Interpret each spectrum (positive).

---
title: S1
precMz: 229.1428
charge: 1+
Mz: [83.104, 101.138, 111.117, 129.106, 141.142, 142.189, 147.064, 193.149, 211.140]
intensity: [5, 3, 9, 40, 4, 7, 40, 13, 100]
The ion is C12H21O4+. This scan alone may not settle the call. Much of the strong signal is not assigned to this ion. Retention 297 s.

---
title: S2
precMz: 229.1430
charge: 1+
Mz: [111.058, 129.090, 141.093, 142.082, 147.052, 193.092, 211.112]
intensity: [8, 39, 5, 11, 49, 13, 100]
Best ion formula, uncertain: C12H21O4+. This scan alone may not settle the call. Much of the strong signal is not assigned to this ion. Retention 298 s.

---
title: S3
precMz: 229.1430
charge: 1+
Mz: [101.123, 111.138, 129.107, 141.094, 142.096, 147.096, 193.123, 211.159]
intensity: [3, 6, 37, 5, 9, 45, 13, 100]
Best ion formula, uncertain: C12H21O4+. This scan alone may not settle the call. Much of the strong signal is not assigned to this ion. Retention 299 s.

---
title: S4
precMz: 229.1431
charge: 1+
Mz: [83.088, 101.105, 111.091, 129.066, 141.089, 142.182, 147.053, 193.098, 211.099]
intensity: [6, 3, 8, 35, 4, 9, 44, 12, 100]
The ion is C12H21O4+. This scan alone may not settle the call. Much of the strong signal is not assigned to this ion. Retention 300 s.

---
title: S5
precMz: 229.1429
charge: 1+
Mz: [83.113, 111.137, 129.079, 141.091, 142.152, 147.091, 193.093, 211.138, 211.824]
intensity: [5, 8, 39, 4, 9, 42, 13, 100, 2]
Best ion formula, uncertain: C12H21O4+. This scan alone may not settle the call. Much of the strong signal is not assigned to this ion. Retention 301 s.

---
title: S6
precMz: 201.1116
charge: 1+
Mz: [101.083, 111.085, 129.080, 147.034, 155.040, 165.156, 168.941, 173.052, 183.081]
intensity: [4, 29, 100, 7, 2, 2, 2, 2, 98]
Best ion formula, uncertain: C10H17O4+. This scan alone may not settle the call. Much of the strong signal is not assigned to this ion. Retention 301 s.

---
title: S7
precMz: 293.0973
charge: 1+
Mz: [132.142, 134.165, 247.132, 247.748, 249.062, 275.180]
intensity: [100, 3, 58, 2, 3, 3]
Best ion formula, uncertain: C10H17N2O8+. This ion alone may not settle the call. Much of the strong signal is not assigned to this ion. Retention 302 s.

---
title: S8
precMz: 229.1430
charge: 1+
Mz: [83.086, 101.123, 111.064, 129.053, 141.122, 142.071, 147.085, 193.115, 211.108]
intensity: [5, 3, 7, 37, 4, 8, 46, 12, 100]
Best ion formula, uncertain: C12H21O4+. This scan alone may not settle the call. Much of the strong signal is not assigned to this ion. Retention 302 s.

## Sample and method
Sample origin: Homo sapiens
Mass spectrometer: LTQ Orbitrap Velos (Thermo Scientific)
Preparation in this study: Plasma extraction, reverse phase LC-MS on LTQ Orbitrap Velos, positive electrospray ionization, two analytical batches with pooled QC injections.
Material: maternal plasma
Data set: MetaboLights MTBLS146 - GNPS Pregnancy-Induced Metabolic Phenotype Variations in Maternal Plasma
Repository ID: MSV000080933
